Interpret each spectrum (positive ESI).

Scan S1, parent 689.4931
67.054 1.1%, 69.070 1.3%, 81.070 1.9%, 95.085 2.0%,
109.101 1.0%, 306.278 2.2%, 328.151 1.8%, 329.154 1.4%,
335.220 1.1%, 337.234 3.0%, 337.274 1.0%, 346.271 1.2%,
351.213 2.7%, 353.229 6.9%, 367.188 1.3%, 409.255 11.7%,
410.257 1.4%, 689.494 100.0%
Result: Fragments with one fitting formula: 109.101 C8H13+, 95.085 C7H11+, 81.070 C6H9+, 69.070 C5H9+, 67.054 C5H7+. Eluted at 8.7 min.

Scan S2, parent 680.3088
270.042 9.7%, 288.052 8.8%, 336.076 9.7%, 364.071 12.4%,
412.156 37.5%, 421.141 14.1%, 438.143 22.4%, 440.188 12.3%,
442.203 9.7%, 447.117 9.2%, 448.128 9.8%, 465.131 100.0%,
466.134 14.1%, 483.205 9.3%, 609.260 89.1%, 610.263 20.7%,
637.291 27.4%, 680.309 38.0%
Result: No annotation. Eluted at 8.7 min.

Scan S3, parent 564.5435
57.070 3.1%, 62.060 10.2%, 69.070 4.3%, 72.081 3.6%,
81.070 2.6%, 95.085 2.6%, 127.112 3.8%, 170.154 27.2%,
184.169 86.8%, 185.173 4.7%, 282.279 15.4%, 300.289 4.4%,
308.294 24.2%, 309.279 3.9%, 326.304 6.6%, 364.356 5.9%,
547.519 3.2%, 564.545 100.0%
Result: Fragments with one fitting formula: 170.154 C10H20NO+, 62.060 C2H8NO+. Ranked ion formulas (unconfirmed): C35H70N3O2+, score 0.38. Eluted at 8.7 min.

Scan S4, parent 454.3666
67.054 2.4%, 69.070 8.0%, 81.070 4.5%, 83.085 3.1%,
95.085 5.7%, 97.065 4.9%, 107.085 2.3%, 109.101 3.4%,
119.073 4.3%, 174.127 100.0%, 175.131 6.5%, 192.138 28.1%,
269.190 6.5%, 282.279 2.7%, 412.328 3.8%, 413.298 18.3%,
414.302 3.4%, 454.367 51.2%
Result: Tentative composition C30H48NO2+. Another ion of the same compound would help confirm this. Eluted at 8.7 min.
Fragment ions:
- 69.070 C5H9+
- 81.070 C6H9+
- 95.085 C7H11+
- 97.065 C6H9O+
- 174.127 C12H16N+
- 192.138 C12H18NO+
- 269.190 C19H25O+ (C11H23NO lost)
- 454.367 C30H48NO2+ precursor

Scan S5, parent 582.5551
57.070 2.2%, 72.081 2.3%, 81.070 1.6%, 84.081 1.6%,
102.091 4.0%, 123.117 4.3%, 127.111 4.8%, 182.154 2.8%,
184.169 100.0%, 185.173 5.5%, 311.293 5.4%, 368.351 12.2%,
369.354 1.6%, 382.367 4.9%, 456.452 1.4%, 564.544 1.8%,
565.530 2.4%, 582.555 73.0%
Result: Tentative composition C35H72N3O3+. A better scan would help confirm this. Eluted at 8.7 min.
Fragment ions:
- 123.117 C9H15+
- 127.111 C8H15O+
- 184.169 C11H22NO+
- 311.293 C20H39O2+
- 368.351 C23H46NO2+
- 382.367 C24H48NO2+
- 582.555 C35H72N3O3+ precursor

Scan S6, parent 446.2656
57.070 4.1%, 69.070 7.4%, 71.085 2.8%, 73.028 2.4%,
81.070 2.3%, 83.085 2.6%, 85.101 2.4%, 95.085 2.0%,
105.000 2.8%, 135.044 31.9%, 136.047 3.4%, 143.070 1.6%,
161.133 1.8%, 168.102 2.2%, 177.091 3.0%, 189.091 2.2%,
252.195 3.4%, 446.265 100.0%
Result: C27H37NNaO3+; most likely C27H37NO3 as [M+Na]+. No structure assigned. Another ion of the same compound would help confirm this. Eluted at 8.7 min.
Fragment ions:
- 57.070 C4H9+
- 69.070 C5H9+
- 71.085 C5H11+
- 73.028 C3H5O2+
- 81.070 C6H9+
- 83.085 C6H11+
- 85.101 C6H13+
- 95.085 C7H11+
- 135.044 C8H7O2+
- 143.070 C7H11O3+
- 161.133 C12H17+
- 168.102 C9H14NO2+
- 177.091 C11H13O2+
- 189.091 C12H13O2+
- 252.195 C15H26NO2+ (C12H11NaO lost)
- 446.265 C27H37NNaO3+ precursor

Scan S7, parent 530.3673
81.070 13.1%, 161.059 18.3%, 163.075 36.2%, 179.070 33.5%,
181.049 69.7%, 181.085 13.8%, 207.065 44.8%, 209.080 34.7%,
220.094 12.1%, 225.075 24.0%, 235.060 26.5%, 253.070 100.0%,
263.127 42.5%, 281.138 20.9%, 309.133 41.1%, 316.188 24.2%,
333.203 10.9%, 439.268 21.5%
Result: C28H52NO8+; most likely C28H48O8 as [M+NH4]+. No structure assigned. Eluted at 8.7 min.
Fragment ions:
- 81.070 C6H9+
- 161.059 C10H9O2+
- 163.075 C10H11O2+
- 179.070 C10H11O3+
- 181.049 C9H9O4+
- 181.085 C10H13O3+
- 207.065 C11H11O4+
- 209.080 C11H13O4+
- 225.075 C11H13O5+
- 235.060 C12H11O5+
- 253.070 C12H13O6+
- 263.127 C15H19O4+
- 281.138 C15H21O5+

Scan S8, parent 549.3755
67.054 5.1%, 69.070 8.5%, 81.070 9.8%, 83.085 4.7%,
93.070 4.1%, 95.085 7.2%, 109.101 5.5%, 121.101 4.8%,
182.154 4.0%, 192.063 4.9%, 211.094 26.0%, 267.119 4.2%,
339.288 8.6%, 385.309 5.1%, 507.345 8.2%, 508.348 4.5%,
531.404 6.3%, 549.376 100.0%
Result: Tentative composition C30H54NaO7+. Eluted at 8.7 min.
Fragment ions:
- 67.054 C5H7+
- 69.070 C5H9+
- 81.070 C6H9+
- 83.085 C6H11+
- 93.070 C7H9+
- 95.085 C7H11+
- 109.101 C8H13+
- 211.094 C9H16NaO4+
- 267.119 C12H20NaO5+
- 339.288 C21H39O3+
- 549.376 C30H54NaO7+ precursor

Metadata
Source: Alternaria
Acquired on: Q Exactive
Preparation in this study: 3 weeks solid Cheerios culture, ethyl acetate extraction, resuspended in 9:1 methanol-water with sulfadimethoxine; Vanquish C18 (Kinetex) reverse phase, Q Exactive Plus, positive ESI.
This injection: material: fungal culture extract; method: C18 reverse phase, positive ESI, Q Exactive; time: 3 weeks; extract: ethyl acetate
Data set: Chemical and Genetic Fungal Diversity
Repository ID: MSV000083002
